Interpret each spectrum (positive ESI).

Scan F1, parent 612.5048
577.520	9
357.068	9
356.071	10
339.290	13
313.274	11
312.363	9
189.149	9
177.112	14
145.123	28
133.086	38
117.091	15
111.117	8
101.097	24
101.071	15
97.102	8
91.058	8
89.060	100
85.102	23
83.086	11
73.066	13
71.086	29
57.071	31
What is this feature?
[M+NH4]+ of C32H66O9; a weak lead is CCCCCCCCCCCCOCCOCCOCCOCCOCCOCCOCCOCCOCCCC or something close to it. Class: Organooxygen compounds. Retention 18.7 min.
Possible structures for C32H66O9 [M+NH4]+ (probability): CCCCCCCCCCCCOCCOCCOCCOCCOCCOCCOCCOCCOCCCC 0.63; CCCCCCCCCCCCCCCCOCCOCCOCCOCCOCCOCCOCCOCCO 0.04; none of these 0.33
Peak formulas, by exact mass: m/z 57.071 C4H9+; m/z 71.086 C5H11+; m/z 73.066 C4H9O+; m/z 83.086 C6H11+; m/z 85.102 C6H13+; m/z 97.102 C7H13+; m/z 101.097 C6H13O+; m/z 111.117 C8H15+; m/z 117.091 C6H13O2+; m/z 145.123 C8H17O2+; m/z 189.149 C10H21O3+; m/z 312.363 C21H46N+; m/z 313.274 C19H37O3+

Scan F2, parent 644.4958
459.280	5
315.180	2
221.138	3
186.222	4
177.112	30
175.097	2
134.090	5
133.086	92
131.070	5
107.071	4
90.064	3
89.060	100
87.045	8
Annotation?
Likely formula C32H66O11 ([M+NH4]+, ion C32H70NO11+). Class: Organooxygen compounds. Retention 18.7 min.
Possible structures for C32H66O11 [M+NH4]+ (probability): CCCCCCCCCCCCOCCOCCOCCOCCOCCOCCOCCOCCOCCOCCO 0.37; CC(C)CC(C)CC(CC(C)C)OCCOCCOCCOCCOCCOCCOCCOCCOCCOCCO 0.06; CCCCCCCCCCC(C)OCCOCCOCCOCCOCCOCCOCCOCCOCCOCCO (in silico) 0.04; none of these 0.53
Peak formulas, by exact mass: m/z 87.045 C4H7O2+; m/z 89.060 C4H9O2+; m/z 107.071 C4H11O3+; m/z 131.070 C6H11O3+; m/z 133.086 C6H13O3+; m/z 177.112 C8H17O4+; m/z 186.222 C12H28N+; m/z 459.280 C20H43O11+

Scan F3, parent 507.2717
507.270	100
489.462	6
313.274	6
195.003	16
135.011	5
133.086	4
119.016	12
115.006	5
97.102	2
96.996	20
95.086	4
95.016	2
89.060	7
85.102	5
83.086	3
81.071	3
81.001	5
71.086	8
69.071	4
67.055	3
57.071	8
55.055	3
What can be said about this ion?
Fragments with one fitting formula: 97.102 C7H13+, 95.086 C7H11+, 89.060 C4H9O2+, 85.102 C6H13+, 83.086 C6H11+, 81.071 C6H9+, 71.086 C5H11+, 69.071 C5H9+, 67.055 C5H7+, 57.071 C4H9+, 55.055 C4H7+. Commonly read as 89.060 (polyethylene glycol unit), though other structures fit. Retention 18.8 min.

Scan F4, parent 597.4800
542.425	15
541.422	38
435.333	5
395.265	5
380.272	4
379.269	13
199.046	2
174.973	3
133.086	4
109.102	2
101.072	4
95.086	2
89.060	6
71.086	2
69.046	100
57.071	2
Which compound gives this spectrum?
Mass differences fit C4H8 to 541.422. Fragments with one fitting formula: 89.060 C4H9O2+, 69.046 C3H5N2+. Retention 18.8 min.

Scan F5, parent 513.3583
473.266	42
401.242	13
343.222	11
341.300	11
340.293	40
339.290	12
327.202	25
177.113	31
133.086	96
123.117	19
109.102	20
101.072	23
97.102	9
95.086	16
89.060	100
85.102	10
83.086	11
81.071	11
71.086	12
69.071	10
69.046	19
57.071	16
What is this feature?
Fragments with one fitting formula: 123.117 C9H15+, 109.102 C8H13+, 101.072 C4H9N2O+, 97.102 C7H13+, 95.086 C7H11+, 89.060 C4H9O2+, 85.102 C6H13+, 83.086 C6H11+, 81.071 C6H9+, 71.086 C5H11+, 69.071 C5H9+, 69.046 C3H5N2+, 57.071 C4H9+. Commonly read as 89.060 (polyethylene glycol unit), though other structures fit. Retention 18.8 min.

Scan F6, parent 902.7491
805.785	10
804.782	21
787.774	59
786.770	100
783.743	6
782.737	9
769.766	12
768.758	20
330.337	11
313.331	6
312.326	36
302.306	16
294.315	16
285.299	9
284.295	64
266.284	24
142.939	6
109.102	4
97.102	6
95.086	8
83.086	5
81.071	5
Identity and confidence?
Fragments with one fitting formula: 97.102 C7H13+, 95.086 C7H11+. Retention 18.8 min.

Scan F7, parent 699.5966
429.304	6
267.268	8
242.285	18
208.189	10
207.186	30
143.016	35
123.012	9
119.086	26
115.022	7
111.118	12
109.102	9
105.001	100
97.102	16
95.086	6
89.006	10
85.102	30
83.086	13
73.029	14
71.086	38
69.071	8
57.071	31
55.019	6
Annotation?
Fragments with one fitting formula: 119.086 C9H11+, 111.118 C8H15+, 109.102 C8H13+, 97.102 C7H13+, 95.086 C7H11+, 85.102 C6H13+, 83.086 C6H11+, 73.029 C3H5O2+, 71.086 C5H11+, 69.071 C5H9+, 57.071 C4H9+, 55.019 C3H3O+. Retention 18.8 min.

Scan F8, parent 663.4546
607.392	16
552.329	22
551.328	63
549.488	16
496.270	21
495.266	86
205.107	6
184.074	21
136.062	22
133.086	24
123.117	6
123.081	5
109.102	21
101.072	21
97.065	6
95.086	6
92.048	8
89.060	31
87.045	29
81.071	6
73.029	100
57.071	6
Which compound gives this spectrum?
Likely formula C42H63O4P ([M+H]+, ion C42H64O4P+). Retention 18.8 min.

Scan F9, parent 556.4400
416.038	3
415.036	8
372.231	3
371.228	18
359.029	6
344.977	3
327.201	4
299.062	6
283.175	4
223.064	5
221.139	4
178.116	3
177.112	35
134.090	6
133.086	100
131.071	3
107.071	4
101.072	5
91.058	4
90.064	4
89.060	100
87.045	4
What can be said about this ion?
[M+NH4]+ of C28H58O9; a weak lead is Octaethylene glycol monododecyl ether, CCCCCCCCCCCCOCCOCCOCCOCCOCCOCCOCCOCCO or something close to it. Class: Organooxygen compounds. Retention 18.9 min.
Possible structures for C28H58O9 [M+NH4]+ (probability): Octaethylene glycol monododecyl ether, CCCCCCCCCCCCOCCOCCOCCOCCOCCOCCOCCOCCO 0.57; none of these 0.43
Peak formulas, by exact mass: m/z 89.060 C4H9O2+; m/z 107.071 C4H11O3+; m/z 133.086 C6H13O3+; m/z 177.112 C8H17O4+; m/z 327.201 C14H31O8+; m/z 371.228 C16H35O9+

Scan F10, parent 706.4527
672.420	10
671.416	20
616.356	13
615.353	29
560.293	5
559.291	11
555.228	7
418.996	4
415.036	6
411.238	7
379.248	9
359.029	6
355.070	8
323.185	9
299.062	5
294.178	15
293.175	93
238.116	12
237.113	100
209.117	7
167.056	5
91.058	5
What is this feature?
Best ion formula, uncertain: C39H64NO10+. Retention 18.9 min.
Peak formulas, by exact mass: m/z 167.056 C5H11O6+; m/z 209.117 C12H17O3+; m/z 237.113 C13H17O4+; m/z 293.175 C17H25O4+; m/z 323.185 C18H27O5+; m/z 379.248 C22H35O5+; m/z 411.238 C22H35O7+; m/z 671.416 C39H59O9+ loss of H2O + NH3

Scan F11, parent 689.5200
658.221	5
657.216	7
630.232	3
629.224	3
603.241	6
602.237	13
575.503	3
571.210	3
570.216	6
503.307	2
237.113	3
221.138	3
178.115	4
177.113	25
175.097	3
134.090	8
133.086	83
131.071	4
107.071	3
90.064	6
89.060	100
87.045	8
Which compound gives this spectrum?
Best ion formula, uncertain: C34H74NO12+. The selected precursor is its M+1 isotope peak. Retention 18.9 min.

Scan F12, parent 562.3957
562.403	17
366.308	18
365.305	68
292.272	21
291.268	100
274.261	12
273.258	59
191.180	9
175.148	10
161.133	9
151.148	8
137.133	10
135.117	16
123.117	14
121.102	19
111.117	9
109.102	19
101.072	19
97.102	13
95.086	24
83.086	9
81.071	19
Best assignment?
Fragments with one fitting formula: 161.133 C12H17+, 151.148 C11H19+, 137.133 C10H17+, 135.117 C10H15+, 123.117 C9H15+, 121.102 C9H13+, 111.117 C8H15+, 109.102 C8H13+, 101.072 C4H9N2O+, 97.102 C7H13+, 95.086 C7H11+, 83.086 C6H11+, 81.071 C6H9+. Retention 18.9 min.

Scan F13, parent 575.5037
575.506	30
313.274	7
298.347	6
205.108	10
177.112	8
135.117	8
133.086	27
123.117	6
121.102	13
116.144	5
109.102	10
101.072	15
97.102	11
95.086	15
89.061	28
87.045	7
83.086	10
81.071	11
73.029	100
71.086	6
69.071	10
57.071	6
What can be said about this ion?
Best ion formula, uncertain: C37H67O4+. Retention 18.9 min.
Peak formulas, by exact mass: m/z 57.071 C4H9+; m/z 69.071 C5H9+; m/z 71.086 C5H11+; m/z 73.029 C3H5O2+; m/z 81.071 C6H9+; m/z 83.086 C6H11+; m/z 87.045 C4H7O2+; m/z 95.086 C7H11+; m/z 97.102 C7H13+; m/z 109.102 C8H13+; m/z 121.102 C9H13+; m/z 123.117 C9H15+; m/z 135.117 C10H15+; m/z 313.274 C19H37O3+; m/z 575.506 precursor

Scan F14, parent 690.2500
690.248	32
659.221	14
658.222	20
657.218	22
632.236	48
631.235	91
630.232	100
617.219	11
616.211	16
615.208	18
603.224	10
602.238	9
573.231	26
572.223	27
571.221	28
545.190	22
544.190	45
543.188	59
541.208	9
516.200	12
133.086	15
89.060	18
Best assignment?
Mass differences fit C2H4O2 to 630.232. Fragments with one fitting formula: 89.060 C4H9O2+. Commonly read as 89.060 (polyethylene glycol unit), though other structures fit. Retention 19.0 min.

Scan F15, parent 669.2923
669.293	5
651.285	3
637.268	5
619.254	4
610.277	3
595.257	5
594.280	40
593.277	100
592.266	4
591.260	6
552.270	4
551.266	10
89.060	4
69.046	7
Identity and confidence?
Best ion formula, uncertain: C37H41N4O8+. Class: Tetrapyrroles and derivatives. Retention 19.1 min.
Possible structures for C37H40N4O8 [M+H]+ (probability): C=Cc1c(C)c2cc3nc(c4c5nc(cc6[nH]c(cc1[nH]2)c(C)c6CC)C(C)=C5C(=O)OC4(O)C(=O)OC)C(CCC(=O)OCCO)C3C 0.11; none of these 0.89
Peak formulas, by exact mass: m/z 69.046 C3H5N2+; m/z 593.277 C35H37N4O5+ loss of C2H4O3; m/z 595.257 C34H35N4O6+ loss of C3H6O2; m/z 637.268 C36H37N4O7+ loss of CH4O; m/z 669.293 precursor

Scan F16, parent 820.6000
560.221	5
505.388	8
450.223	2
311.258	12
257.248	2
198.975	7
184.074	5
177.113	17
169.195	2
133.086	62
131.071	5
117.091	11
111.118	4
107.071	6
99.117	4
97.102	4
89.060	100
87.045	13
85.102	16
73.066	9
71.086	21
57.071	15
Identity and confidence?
Likely formula C40H82O15 ([M+NH4]+, ion C40H86NO15+). Retention 19.1 min.
Possible structures for C40H82O15 [M+NH4]+ (probability): CCCCCCCCCCCCOCCOCCOCCOCCOCCOCCOCCOCCOCCOCCOCCOCCOCCOCCO 0.30; none of these 0.70
Peak formulas, by exact mass: m/z 57.071 C4H9+; m/z 71.086 C5H11+; m/z 73.066 C4H9O+; m/z 85.102 C6H13+; m/z 87.045 C4H7O2+; m/z 89.060 C4H9O2+; m/z 97.102 C7H13+; m/z 99.117 C7H15+; m/z 107.071 C4H11O3+; m/z 117.091 C6H13O2+; m/z 131.071 C6H11O3+; m/z 133.086 C6H13O3+; m/z 177.113 C8H17O4+; m/z 311.258 C19H35O3+

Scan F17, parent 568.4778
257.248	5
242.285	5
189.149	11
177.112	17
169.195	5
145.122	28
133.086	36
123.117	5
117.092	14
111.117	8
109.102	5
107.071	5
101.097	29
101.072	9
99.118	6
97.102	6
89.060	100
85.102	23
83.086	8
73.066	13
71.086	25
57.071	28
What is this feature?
[M+NH4]+ of C30H62O8; a weak lead is CCCCCCCCCCCCOCCOCCOCCOCCOCCOCCOCCOCCCC or something close to it. Class: Organooxygen compounds. Retention 19.1 min.
Possible structures for C30H62O8 [M+NH4]+ (probability): CCCCCCCCCCCCOCCOCCOCCOCCOCCOCCOCCOCCCC 0.60; none of these 0.40
Peak formulas, by exact mass: m/z 57.071 C4H9+; m/z 71.086 C5H11+; m/z 73.066 C4H9O+; m/z 83.086 C6H11+; m/z 85.102 C6H13+; m/z 97.102 C7H13+; m/z 99.118 C7H15+; m/z 101.097 C6H13O+; m/z 107.071 C4H11O3+; m/z 109.102 C8H13+; m/z 111.117 C8H15+; m/z 117.092 C6H13O2+; m/z 123.117 C9H15+; m/z 145.122 C8H17O2+; m/z 169.195 C12H25+; m/z 189.149 C10H21O3+; m/z 242.285 C16H36N+; m/z 257.248 C16H33O2+

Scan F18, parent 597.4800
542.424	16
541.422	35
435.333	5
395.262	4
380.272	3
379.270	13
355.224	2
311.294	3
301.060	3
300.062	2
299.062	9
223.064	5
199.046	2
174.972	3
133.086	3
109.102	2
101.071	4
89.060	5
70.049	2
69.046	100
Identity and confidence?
Mass differences fit C4H8 to 541.422. Fragments with one fitting formula: 89.060 C4H9O2+, 69.046 C3H5N2+. Retention 19.2 min.

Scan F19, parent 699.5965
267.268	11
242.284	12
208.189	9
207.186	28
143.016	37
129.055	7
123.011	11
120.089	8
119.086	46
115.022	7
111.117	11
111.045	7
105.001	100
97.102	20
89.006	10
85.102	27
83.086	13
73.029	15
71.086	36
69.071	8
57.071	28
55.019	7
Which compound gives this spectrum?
Best ion formula, uncertain: C42H83O5S+. Retention 19.2 min.
Peak formulas, by exact mass: m/z 55.019 C3H3O+; m/z 57.071 C4H9+; m/z 69.071 C5H9+; m/z 71.086 C5H11+; m/z 73.029 C3H5O2+; m/z 83.086 C6H11+; m/z 85.102 C6H13+; m/z 89.006 C3H5OS+; m/z 97.102 C7H13+; m/z 105.001 C3H5O2S+; m/z 111.045 C6H7O2+; m/z 111.117 C8H15+; m/z 115.022 C5H7OS+; m/z 119.086 C9H11+; m/z 123.011 C3H7O3S+; m/z 129.055 C6H9O3+; m/z 143.016 C6H7O2S+; m/z 267.268 C18H35O+

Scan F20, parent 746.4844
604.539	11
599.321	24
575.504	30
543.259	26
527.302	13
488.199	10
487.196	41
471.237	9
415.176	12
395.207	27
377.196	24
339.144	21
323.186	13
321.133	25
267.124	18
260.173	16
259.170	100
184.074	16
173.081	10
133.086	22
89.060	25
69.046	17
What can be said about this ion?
Fragments with one fitting formula: 89.060 C4H9O2+, 69.046 C3H5N2+. Commonly read as 89.060 (polyethylene glycol unit), though other structures fit. Retention 19.2 min.

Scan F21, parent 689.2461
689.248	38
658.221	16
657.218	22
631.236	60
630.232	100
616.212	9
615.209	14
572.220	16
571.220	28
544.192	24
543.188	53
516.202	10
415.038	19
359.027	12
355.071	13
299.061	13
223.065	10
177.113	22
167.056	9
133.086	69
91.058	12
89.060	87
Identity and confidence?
Mass differences fit C6H10O4 to 543.188. Fragments with one fitting formula: 89.060 C4H9O2+. Commonly read as 89.060 (polyethylene glycol unit), though other structures fit. Retention 19.2 min.

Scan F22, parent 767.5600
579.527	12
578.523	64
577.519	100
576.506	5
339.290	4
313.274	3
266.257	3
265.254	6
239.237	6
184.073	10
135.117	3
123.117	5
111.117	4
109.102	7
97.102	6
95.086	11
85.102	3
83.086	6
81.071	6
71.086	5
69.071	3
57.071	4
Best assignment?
Fragments with one fitting formula: 109.102 C8H13+, 97.102 C7H13+, 95.086 C7H11+, 83.086 C6H11+, 81.071 C6H9+. Retention 19.3 min.

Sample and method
Source: Nostoc punctiforme
Acquired on: Q Exactive
Study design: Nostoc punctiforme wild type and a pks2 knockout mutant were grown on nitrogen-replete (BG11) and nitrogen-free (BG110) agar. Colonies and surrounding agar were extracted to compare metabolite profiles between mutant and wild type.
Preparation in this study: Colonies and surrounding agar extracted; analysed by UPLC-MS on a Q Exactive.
Extract: colony and surrounding agar
Strain: ATCC 29133 (PCC 73102)
Genotype: pks2 knockout
Study: Nostoc punctiforme ATCC 29133
